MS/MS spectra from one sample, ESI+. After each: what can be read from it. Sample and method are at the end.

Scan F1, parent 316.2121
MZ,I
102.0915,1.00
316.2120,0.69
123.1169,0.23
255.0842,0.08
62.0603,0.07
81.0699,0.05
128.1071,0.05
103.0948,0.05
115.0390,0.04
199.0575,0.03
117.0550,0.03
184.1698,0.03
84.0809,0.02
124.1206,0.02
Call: C16H30NO5+; most likely C16H29NO5 as [M+H]+. No structure assigned. RT = 2.7 min.
Assigned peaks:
  62.0603 C2H8NO+
  81.0699 C6H9+
  102.0915 C5H12NO+
  123.1169 C9H15+
  128.1071 C7H14NO+
  316.2120 C16H30NO5+ precursor
Ranked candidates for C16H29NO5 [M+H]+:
  COC(=O)CCC(=O)OCCN1C(C)(C)CC(O)CC1(C)C: 0.11
  CC1(C)CC(OC(=O)CCCC(=O)O)CC(C)(C)N1CCO (in silico): 0.03
  COC(=O)CCC(=O)OC1CC(C)(C)N(CCO)C(C)(C)C1 (in silico): 0.03
  other: 0.83

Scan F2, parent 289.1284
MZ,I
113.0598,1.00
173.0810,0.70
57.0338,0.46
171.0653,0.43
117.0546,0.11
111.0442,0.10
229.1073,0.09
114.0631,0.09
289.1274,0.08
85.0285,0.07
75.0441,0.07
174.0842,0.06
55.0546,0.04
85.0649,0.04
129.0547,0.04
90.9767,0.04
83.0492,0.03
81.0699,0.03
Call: Ion formula probably C13H21O7+. RT = 2.7 min.
Assigned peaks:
  55.0546 C4H7+
  57.0338 C3H5O+
  75.0441 C3H7O2+
  85.0285 C4H5O2+
  85.0649 C5H9O+
  111.0442 C6H7O2+
  113.0598 C6H9O2+
  117.0546 C5H9O3+
  171.0653 C8H11O4+
  173.0810 C8H13O4+
  229.1073 C11H17O5+ (C2H4O2 lost)
  289.1274 C13H21O7+ precursor

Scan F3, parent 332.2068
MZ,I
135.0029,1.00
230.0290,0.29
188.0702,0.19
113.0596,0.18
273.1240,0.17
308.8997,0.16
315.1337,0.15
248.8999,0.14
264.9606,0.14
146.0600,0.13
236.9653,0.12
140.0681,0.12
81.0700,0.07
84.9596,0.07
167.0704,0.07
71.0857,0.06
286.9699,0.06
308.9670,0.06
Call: Ion formula probably C16H30NO6+. The call may need more than this one scan. Some main peaks are unassigned, so the spectrum may be mixed. RT = 2.7 min

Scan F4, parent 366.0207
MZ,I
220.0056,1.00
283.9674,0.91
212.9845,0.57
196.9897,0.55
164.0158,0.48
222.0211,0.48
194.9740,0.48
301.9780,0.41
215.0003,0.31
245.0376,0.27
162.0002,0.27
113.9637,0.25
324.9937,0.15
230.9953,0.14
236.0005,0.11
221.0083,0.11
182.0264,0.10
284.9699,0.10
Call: Probably not a sample metabolite as such: iron adduct ion, FeC13H16N3O4S+. RT = 2.8 min

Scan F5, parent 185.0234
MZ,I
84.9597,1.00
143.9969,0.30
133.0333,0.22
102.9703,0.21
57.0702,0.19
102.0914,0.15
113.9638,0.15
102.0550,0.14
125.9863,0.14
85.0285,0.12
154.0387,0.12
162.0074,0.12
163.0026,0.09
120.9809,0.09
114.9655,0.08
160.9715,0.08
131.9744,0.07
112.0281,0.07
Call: No confident formula. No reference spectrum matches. RT = 2.8 min

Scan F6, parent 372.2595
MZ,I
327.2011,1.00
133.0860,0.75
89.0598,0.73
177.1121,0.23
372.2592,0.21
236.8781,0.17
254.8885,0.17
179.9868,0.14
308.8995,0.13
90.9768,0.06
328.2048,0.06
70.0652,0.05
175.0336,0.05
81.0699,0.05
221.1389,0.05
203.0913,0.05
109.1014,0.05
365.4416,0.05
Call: Ion formula probably C16H38NO8+. RT = 2.8 min.
Assigned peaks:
  81.0699 C6H9+
  89.0598 C4H9O2+
  109.1014 C8H13+
  133.0860 C6H13O3+
  177.1121 C8H17O4+
  203.0913 C9H15O5+
  327.2011 C14H31O8+ (C2H7N lost)
  372.2592 C16H38NO8+ precursor
Ranked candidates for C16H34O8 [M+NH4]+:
  CCOCCOCCOCCOCCOCCOCCOCCO: 0.48
  other: 0.52

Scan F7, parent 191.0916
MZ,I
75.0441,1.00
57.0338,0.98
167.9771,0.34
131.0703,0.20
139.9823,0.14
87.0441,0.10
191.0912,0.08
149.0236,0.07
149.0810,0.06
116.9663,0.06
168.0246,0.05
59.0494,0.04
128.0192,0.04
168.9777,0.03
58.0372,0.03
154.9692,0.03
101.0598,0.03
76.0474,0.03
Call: C8H15O5+; most likely C8H14O5 as [M+H]+. No structure assigned. RT = 2.8 min.
Assigned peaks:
  57.0338 C3H5O+
  59.0494 C3H7O+
  75.0441 C3H7O2+
  87.0441 C4H7O2+
  131.0703 C6H11O3+ (C2H4O2 lost)
  149.0810 C6H13O4+ (C2H2O lost)
  191.0912 C8H15O5+ precursor

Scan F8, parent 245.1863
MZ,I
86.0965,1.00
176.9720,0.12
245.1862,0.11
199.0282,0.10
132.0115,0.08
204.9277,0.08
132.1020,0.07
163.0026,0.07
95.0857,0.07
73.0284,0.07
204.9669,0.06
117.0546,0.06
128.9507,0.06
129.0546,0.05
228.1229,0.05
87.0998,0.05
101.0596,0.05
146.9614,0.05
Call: C12H25N2O3+; most likely C12H24N2O3 as [M+H]+. No structure assigned. RT = 2.9 min.
Assigned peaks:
  73.0284 C3H5O2+
  86.0965 C5H12N+
  95.0857 C7H11+
  101.0596 C5H9O2+
  117.0546 C5H9O3+
  129.0546 C6H9O3+
  132.1020 C6H14NO2+
  245.1862 C12H25N2O3+ precursor
Ranked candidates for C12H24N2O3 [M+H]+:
  Leucylleucine, CC(C)CC(N)C(=O)NC(CC(C)C)C(=O)O: 0.28
  H-Leu-Ile-OH, CCC(C)C(NC(=O)C(N)CC(C)C)C(=O)O: 0.07
  2-[[(2S)-2-amino-4-methylpentanoyl]amino]hexanoic acid, CCCCC(NC(=O)C(N)CC(C)C)C(=O)O: 0.05
  other: 0.60

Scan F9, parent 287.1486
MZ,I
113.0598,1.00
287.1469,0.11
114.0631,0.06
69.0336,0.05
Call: [M+H]+ of C14H22O6; a weak lead is C=C(C)C(=O)OCCOCCOCCOC(=O)C(=C)C or something close to it. RT = 2.9 min.
Assigned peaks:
  69.0336 C4H5O+
  113.0598 C6H9O2+
  287.1469 C14H23O6+ precursor
Ranked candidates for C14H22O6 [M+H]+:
  C=C(C)C(=O)OCCOCCOCCOC(=O)C(=C)C: 0.40
  other: 0.60

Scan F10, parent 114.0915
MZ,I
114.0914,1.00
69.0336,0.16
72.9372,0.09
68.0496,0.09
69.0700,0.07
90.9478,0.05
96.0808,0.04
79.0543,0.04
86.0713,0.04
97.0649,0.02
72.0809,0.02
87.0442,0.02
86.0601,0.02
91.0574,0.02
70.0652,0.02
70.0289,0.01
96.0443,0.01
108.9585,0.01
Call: [M+H]+ of C6H11NO; best candidate, uncertain: Caprolactam, OC1=NCCCCC1. RT = 2.9 min.
Assigned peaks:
  68.0496 C4H6N+ (C2H6O lost)
  69.0336 C4H5O+ (C2H7N lost)
  69.0700 C5H9+ (CH3NO lost)
  70.0289 C3H4NO+ (C3H8 lost)
  70.0652 C4H8N+ (C2H4O lost)
  72.0809 C4H10N+ (C2H2O lost)
  79.0543 C6H7+ (H2O + NH3 lost)
  86.0601 C4H8NO+ (C2H4 lost)
  96.0808 C6H10N+ (H2O lost)
  97.0649 C6H9O+ (NH3 lost)
  114.0914 C6H12NO+ precursor
Ranked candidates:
  Caprolactam, OC1=NCCCCC1 as [M+H]+: 0.66
  Aminocaproic acid, NCCCCCC(=O)O as [M+H-H2O]+: 0.04
  other: 0.30

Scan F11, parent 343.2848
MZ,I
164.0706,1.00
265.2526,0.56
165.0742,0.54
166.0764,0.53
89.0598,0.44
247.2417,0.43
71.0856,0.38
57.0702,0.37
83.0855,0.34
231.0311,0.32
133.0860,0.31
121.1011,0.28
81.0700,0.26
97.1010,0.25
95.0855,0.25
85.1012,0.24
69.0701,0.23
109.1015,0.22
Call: Ion formula probably C20H39O4+. RT = 2.9 min.
Assigned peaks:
  57.0702 C4H9+
  69.0701 C5H9+
  71.0856 C5H11+
  81.0700 C6H9+
  83.0855 C6H11+
  85.1012 C6H13+
  95.0855 C7H11+
  97.1010 C7H13+
  109.1015 C8H13+
  121.1011 C9H13+
  247.2417 C18H31+ (C2H8O4 lost)
  265.2526 C18H33O+ (C2H6O3 lost)

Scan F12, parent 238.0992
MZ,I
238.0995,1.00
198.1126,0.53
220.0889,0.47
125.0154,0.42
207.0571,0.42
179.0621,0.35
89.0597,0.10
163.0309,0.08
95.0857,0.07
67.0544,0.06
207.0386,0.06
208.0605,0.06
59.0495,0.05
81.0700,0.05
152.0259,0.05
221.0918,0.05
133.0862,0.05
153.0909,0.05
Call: [M+H]+ of C13H16ClNO, probably Ketamine, CNC1(c2ccccc2Cl)CCCCC1=O. RT = 2.9 min.
Assigned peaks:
  59.0495 C3H7O+
  67.0544 C5H7+
  81.0700 C6H9+
  95.0857 C7H11+
  125.0154 C7H6Cl+ chlorobenzyl
  152.0259 C8H7ClN+ (C5H10O lost)
  163.0309 C10H8Cl+ (C3H9NO lost)
  179.0621 C11H12Cl+ (C2H5NO lost)
  207.0571 C12H12ClO+ (CH5N lost)
  220.0889 C13H15ClN+ (H2O lost)
  238.0995 C13H17ClNO+ precursor
Ranked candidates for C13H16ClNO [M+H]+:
  Ketamine, CNC1(c2ccccc2Cl)CCCCC1=O: 0.83
  1-(2-Chloro-N-methylbenzimidoyl)cyclopentanol, CN=C(c1ccccc1Cl)C1(O)CCCC1: 0.05
  1-(2-chlorophenyl)-2-methyliminocyclohexan-1-ol, CN=C1CCCCC1(O)c1ccccc1Cl: 0.04
  other: 0.08

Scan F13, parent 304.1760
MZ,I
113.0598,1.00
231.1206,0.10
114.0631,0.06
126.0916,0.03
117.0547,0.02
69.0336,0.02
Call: C14H26NO6+; most likely C14H22O6 as [M+NH4]+. No structure assigned. RT = 3.0 min.
Assigned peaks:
  113.0598 C6H9O2+
Ranked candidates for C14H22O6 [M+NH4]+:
  C=C(C)C(=O)OCCOCCOCCOC(=O)C(=C)C: 0.60
  other: 0.40

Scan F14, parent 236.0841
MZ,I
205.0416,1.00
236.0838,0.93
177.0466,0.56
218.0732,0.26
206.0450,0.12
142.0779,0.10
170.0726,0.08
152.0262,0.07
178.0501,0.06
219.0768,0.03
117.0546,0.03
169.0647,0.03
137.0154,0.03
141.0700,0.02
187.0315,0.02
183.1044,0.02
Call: [M+H]+ of C13H14ClNO; best candidate, uncertain: 6-(2-chlorophenyl)-6-(methylamino)cyclohex-2-en-1-one, CNC1(c2ccccc2Cl)CCC=CC1=O. RT = 3.0 min.
Assigned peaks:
  152.0262 C8H7ClN+ (C5H8O lost)
  170.0726 C9H13ClN+ (C4H2O lost)
  177.0466 C11H10Cl+ (C2H5NO lost)
  205.0416 C12H10ClO+ (CH5N lost)
  218.0732 C13H13ClN+ (H2O lost)
  236.0838 C13H15ClNO+ precursor
Ranked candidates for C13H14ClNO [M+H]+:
  6-(2-chlorophenyl)-6-(methylamino)cyclohex-2-en-1-one, CNC1(c2ccccc2Cl)CCC=CC1=O: 0.53
  other: 0.47

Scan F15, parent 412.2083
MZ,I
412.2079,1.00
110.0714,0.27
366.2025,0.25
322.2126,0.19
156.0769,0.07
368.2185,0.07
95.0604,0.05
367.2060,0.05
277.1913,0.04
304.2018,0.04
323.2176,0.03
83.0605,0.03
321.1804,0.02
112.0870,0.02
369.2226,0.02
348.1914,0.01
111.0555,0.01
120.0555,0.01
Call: Losses from the precursor: CO2 to 368.2185, CH2O2 to 366.2025. Formula candidates: C19H30N3O7+ 0.88. The first would be C19H29N3O7 as [M+H]+. Under C19H30N3O7+: assigned ions: 368.2185 C18H30N3O5+, 366.2025 C18H28N3O5+, 348.1914 C18H26N3O4+, 322.2126 C17H28N3O3+, 321.1804 C17H25N2O4+, 304.2018 C17H26N3O2+, 277.1913 C16H25N2O2+, 156.0769 C6H10N3O2+, 120.0555 C6H6N3+, 112.0870 C5H10N3+, 111.0555 C5H7N2O+, 110.0714 C5H8N3+, 95.0604 C5H7N2+, 83.0605 C4H7N2+. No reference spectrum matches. RT = 3.0 min

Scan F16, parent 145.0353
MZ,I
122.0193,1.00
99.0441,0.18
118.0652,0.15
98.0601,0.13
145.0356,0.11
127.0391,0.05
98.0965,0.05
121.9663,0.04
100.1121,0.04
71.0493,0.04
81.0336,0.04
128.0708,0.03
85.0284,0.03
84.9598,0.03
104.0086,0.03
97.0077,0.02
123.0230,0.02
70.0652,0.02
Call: Low-mass fragments fit 99.0441 C5H7O2+. No confident formula. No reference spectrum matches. RT = 3.0 min

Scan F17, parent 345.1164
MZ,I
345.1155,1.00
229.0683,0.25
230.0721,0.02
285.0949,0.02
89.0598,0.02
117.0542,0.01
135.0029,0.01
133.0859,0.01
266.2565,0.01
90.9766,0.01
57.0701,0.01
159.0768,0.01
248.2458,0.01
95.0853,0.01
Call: Low-mass fragments fit 117.0542 C5H9O3+, 89.0598 C4H9O2+. Formula candidates: C19H21O4S+ 0.16. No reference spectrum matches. RT = 3.0 min

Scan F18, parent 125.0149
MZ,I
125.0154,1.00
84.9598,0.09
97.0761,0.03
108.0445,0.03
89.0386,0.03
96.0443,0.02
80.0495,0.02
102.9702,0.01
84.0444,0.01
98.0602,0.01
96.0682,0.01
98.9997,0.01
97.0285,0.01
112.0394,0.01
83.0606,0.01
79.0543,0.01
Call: Ion formula C7H6Cl+; adduct and structure open. Possibly formed in the source. RT = 3.1 min

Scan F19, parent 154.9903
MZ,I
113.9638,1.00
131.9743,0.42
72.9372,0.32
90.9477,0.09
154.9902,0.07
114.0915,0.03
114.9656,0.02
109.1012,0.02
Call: Reads as inorganic or metal-containing ion. RT = 3.1 min

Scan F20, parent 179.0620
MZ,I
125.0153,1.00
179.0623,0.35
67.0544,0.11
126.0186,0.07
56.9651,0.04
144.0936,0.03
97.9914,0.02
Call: Ion formula probably C11H12Cl+. Possibly formed in the source. RT = 3.1 min.
Assigned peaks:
  67.0544 C5H7+
  125.0153 C7H6Cl+ (C4H6 lost)
  179.0623 C11H12Cl+ precursor

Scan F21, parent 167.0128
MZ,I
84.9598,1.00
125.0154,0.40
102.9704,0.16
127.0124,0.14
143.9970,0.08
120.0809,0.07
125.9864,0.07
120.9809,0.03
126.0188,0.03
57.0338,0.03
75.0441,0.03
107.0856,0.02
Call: Probably not a sample metabolite as such: calcium adduct ion, CaC5H7N2O2+. RT = 3.1 min

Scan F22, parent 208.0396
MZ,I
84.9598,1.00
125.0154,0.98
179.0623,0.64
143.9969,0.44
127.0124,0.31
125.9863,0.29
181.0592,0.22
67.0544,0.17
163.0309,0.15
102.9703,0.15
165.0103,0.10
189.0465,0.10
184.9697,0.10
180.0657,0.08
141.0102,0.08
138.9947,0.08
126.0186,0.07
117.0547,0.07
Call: Probably not a sample metabolite as such: calcium adduct ion, CaC7H10N3O2+. RT = 3.1 min

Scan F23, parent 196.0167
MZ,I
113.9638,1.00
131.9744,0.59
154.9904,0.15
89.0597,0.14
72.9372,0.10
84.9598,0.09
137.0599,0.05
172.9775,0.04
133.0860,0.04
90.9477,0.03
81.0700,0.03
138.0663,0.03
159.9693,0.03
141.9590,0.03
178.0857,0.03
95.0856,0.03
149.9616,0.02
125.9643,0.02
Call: Probably not a sample metabolite as such: iron adduct ion, FeC6H10N3O+. RT = 3.1 min

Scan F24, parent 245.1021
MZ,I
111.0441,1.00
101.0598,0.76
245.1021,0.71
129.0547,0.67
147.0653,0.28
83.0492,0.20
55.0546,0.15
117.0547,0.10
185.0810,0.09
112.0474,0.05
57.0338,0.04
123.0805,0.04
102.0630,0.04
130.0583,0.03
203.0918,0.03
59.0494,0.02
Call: C11H17O6+; most likely C11H16O6 as [M+H]+. No structure assigned. RT = 3.1 min.
Assigned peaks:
  55.0546 C4H7+
  57.0338 C3H5O+
  83.0492 C5H7O+
  101.0598 C5H9O2+
  111.0441 C6H7O2+
  117.0547 C5H9O3+
  129.0547 C6H9O3+
  147.0653 C6H11O4+ (C5H6O2 lost)
  185.0810 C9H13O4+ (C2H4O2 lost)
  245.1021 C11H17O6+ precursor

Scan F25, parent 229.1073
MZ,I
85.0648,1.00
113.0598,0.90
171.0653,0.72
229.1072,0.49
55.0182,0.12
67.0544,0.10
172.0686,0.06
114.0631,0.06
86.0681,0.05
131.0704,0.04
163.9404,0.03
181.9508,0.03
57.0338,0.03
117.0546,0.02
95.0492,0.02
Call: Ion formula probably C11H17O5+. RT = 3.1 min.
Assigned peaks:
  55.0182 C3H3O+
  67.0544 C5H7+
  85.0648 C5H9O+
  113.0598 C6H9O2+
  131.0704 C6H11O3+ (C5H6O2 lost)
  171.0653 C8H11O4+ (C3H6O lost)
  229.1072 C11H17O5+ precursor

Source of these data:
Species: Baboon
Mass spectrometer: Q Exactive
Study design: Untargeted LC-MS/MS profiling of baboon blood samples run in positive mode with a pooled QC.
Preparation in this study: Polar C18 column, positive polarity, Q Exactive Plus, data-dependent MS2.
Material: blood
Method: Polar C18, positive polarity, Q Exactive Plus, ddMS2
Project: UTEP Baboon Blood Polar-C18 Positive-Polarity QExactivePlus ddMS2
